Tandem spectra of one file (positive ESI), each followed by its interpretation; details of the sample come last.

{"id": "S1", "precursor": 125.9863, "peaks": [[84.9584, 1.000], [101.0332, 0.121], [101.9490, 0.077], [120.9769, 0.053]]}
Likely inorganic or metal-containing ion. Estimated probability 0.65. Retention time: 6.2 min.

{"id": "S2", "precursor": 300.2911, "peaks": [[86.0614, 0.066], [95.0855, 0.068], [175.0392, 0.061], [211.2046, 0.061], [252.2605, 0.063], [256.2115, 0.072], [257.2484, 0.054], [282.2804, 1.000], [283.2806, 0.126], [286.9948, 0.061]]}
C18H38NO2+; most likely C18H37NO2 as [M+H]+. No structure assigned. Estimated probability 0.81. Retention time: 6.6 min.
Annotated peaks: 95.0855 = C7H11+; 211.2046 = C14H27O+ loss of C4H11NO; 257.2484 = C16H33O2+ loss of C2H5N; 282.2804 = C18H36NO+ loss of H2O

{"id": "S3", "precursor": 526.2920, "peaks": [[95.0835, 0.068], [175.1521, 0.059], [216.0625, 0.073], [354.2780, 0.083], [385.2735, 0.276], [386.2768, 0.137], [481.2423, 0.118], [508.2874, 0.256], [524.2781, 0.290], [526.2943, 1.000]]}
Ion formula C27H45NO7P+; adduct and structure open. This scan alone may not settle the call. Retention time: 6.9 min.

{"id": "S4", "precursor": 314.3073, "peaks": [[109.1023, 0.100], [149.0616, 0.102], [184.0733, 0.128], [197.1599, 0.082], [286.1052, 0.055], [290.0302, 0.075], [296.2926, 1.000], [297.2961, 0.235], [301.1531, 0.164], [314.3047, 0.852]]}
Best ion formula, uncertain: C19H40NO2+. This scan alone may not settle the call. Retention time: 7.0 min.

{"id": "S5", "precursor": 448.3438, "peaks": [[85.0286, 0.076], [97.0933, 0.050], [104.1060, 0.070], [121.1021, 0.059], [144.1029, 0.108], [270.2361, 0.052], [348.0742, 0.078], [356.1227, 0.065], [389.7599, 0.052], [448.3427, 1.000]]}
Ion formula C27H46NO4+; adduct and structure open. This scan alone may not settle the call. Retention time: 7.4 min.

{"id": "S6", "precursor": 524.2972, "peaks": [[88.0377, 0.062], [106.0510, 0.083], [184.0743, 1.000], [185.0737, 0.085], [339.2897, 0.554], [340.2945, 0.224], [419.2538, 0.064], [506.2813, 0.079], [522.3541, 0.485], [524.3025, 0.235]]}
Probably LPS 18:1, C24H46NO9P, as [M+H]+. This scan alone may not settle the call. Estimated probability 0.77. Retention time: 7.4 min.
Annotated peaks: 184.0743 = C5H15NO4P+; 339.2897 = C21H39O3+; 419.2538 = C21H40O6P+; 524.3025 = precursor

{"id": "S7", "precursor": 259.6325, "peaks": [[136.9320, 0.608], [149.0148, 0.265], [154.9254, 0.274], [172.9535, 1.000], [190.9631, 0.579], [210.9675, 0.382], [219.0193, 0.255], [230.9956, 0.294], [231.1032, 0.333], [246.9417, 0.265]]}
Likely inorganic or metal-containing ion. Estimated probability 0.65. Retention time: 7.4 min.

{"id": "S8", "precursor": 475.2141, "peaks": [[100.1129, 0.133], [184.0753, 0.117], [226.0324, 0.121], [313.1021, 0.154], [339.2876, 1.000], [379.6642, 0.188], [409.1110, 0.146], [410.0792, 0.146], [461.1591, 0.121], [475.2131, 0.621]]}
Low-mass fragments fit 100.1129 C6H14N+. Formula: undetermined. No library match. Retention time: 7.4 min.

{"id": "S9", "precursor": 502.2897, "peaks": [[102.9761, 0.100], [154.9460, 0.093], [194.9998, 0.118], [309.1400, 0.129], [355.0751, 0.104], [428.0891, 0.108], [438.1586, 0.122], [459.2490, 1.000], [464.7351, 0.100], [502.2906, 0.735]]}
A weak lead: LPE 18:1, C23H46NO7P, [M+Na]+. Estimated probability 0.58. Retention time: 7.4 min.
Annotated peaks: 459.2490 = C21H41NaO7P+ loss of C2H5N; 502.2906 = precursor

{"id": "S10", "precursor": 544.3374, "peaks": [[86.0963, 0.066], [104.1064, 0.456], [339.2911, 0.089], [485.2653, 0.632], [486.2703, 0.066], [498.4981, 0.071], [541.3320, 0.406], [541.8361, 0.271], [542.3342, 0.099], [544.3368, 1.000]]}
C26H52NNaO7P+; most likely C26H52NO7P as [M+Na]+. No structure assigned. Class: Glycerophospholipids. Estimated probability 0.94. Retention time: 7.5 min.
Annotated peaks: 86.0963 = C5H12N+; 104.1064 = C5H14NO+; 339.2911 = C21H39O3+; 485.2653 = C23H43NaO7P+ loss of C3H9N; 544.3368 = precursor

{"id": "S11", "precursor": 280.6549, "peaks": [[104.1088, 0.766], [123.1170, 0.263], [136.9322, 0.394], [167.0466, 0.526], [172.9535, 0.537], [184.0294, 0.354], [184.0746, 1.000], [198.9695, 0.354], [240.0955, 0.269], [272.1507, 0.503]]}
Likely inorganic or metal-containing ion. This scan alone may not settle the call. Estimated probability 0.62. Retention time: 7.5 min.

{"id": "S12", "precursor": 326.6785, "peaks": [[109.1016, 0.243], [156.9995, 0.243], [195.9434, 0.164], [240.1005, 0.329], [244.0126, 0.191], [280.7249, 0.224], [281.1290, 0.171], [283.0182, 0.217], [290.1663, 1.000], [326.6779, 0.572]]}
Low-mass fragments fit 109.1016 C8H13+. Formula: undetermined. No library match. Retention time: 7.5 min.

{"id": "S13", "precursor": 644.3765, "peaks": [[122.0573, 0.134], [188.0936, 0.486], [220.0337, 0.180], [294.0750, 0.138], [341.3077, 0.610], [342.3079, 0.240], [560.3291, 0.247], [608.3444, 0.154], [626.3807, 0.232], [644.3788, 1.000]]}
Best ion formula, uncertain: C29H59NO12P+. Retention time: 7.8 min.

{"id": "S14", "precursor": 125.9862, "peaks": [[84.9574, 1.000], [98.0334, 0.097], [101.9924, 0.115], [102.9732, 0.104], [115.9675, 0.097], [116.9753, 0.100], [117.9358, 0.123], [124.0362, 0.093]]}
Likely inorganic or metal-containing ion. This scan alone may not settle the call. Estimated probability 0.78. Retention time: 7.8 min.

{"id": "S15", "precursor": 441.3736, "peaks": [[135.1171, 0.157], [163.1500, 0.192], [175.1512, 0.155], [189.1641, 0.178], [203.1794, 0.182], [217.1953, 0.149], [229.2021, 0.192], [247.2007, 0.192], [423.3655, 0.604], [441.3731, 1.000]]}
Ion formula C30H49O2+; adduct and structure open. Retention time: 8.3 min.

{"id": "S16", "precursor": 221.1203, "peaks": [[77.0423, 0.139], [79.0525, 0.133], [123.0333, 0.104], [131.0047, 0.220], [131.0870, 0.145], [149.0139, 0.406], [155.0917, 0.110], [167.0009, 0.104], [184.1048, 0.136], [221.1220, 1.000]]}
Formula: undetermined. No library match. Retention time: 8.7 min.

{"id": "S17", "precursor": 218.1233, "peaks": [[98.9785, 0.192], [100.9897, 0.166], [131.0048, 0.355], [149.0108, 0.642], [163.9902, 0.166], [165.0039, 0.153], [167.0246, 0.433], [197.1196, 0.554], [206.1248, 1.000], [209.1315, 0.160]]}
Formula: undetermined. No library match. Retention time: 8.8 min.

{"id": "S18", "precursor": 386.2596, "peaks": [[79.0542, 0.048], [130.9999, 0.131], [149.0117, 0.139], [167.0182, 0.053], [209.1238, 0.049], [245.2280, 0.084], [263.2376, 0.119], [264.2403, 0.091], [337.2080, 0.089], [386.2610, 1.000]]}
Low-mass fragments fit 79.0542 C6H7+. Formula: undetermined. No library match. Retention time: 8.8 min.

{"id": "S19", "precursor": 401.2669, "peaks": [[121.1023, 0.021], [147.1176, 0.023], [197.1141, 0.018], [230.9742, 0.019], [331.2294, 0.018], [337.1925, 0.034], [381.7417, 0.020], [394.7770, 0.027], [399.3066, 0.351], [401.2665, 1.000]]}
Ion formula C23H38NaO4+; adduct and structure open. Another ion of the same compound would help confirm this. Retention time: 8.8 min.

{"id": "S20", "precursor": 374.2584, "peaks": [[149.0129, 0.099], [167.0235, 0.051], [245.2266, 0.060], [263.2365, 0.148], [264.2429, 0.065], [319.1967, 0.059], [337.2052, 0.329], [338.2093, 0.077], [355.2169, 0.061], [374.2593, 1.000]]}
Formula: undetermined. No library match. Retention time: 8.8 min.

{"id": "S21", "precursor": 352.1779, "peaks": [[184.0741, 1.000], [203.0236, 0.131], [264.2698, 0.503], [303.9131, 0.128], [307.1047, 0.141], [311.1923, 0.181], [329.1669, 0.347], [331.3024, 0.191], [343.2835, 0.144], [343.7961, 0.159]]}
Formula: undetermined. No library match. Retention time: 9.2 min.

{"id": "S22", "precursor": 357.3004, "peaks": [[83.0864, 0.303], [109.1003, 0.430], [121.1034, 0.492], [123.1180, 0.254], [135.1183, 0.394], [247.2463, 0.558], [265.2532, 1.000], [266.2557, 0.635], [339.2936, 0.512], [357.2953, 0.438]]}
Ion formula C21H41O4+; adduct and structure open. Retention time: 9.4 min.

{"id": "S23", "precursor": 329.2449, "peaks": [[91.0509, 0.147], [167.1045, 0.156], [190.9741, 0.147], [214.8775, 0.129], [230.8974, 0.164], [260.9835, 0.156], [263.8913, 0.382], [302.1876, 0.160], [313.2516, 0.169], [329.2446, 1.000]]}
Ion formula C20H34NaO2+; adduct and structure open. Another ion of the same compound would help confirm this. Much of the strong signal is not assigned to this ion. Retention time: 9.9 min.

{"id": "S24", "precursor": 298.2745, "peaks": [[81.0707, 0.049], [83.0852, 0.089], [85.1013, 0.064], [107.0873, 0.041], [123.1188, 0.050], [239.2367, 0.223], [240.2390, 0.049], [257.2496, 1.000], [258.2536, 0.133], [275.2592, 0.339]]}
Best ion formula, uncertain: C18H36NO2+. This scan alone may not settle the call. Retention time: 10.0 min.

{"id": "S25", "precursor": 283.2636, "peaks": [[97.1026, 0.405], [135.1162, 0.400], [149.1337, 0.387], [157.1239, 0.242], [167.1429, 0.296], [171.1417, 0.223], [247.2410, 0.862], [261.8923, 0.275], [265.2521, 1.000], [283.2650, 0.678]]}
Ion formula C18H35O2+; adduct and structure open. Retention time: 10.2 min.

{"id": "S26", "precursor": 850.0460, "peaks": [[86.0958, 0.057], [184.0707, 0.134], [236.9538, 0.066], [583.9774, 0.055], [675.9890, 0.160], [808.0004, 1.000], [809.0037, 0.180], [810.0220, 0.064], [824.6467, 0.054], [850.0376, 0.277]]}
Precursor loses C3H6 to 808.0004. Low-mass fragments fit 86.0958 C5H12N+. Formula: undetermined. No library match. Retention time: 10.4 min.

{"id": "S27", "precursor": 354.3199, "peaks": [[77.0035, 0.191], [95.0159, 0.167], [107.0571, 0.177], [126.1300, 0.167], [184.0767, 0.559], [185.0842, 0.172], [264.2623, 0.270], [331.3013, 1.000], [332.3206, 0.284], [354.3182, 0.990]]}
Formula: undetermined. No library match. Retention time: 10.5 min.

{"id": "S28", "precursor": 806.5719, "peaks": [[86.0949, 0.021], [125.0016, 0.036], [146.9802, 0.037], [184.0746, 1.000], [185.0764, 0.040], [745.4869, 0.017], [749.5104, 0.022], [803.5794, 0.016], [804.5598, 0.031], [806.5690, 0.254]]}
Ion formula C46H81NO8P+; adduct and structure open. This scan alone may not settle the call. Retention time: 10.7 min.

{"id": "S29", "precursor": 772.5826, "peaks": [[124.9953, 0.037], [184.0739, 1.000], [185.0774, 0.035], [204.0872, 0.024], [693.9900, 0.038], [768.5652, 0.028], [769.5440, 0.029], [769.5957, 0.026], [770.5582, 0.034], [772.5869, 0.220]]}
Ion formula C43H83NO8P+; adduct and structure open. Class: Glycerophospholipids. This scan alone may not settle the call. Estimated probability 0.95. Retention time: 10.9 min.
Annotated peaks: 184.0739 = C5H15NO4P+; 772.5869 = precursor

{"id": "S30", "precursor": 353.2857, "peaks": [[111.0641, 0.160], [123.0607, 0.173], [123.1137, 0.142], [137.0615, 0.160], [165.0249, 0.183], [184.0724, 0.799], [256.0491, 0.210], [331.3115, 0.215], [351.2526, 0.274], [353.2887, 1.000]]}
Formula: undetermined. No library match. Retention time: 11.0 min.

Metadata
Organism: Mus musculus
MS platform: maXis
Material: small intestine
Treatment: control with PIC
Data set: CalTech murine model autism study
Tags: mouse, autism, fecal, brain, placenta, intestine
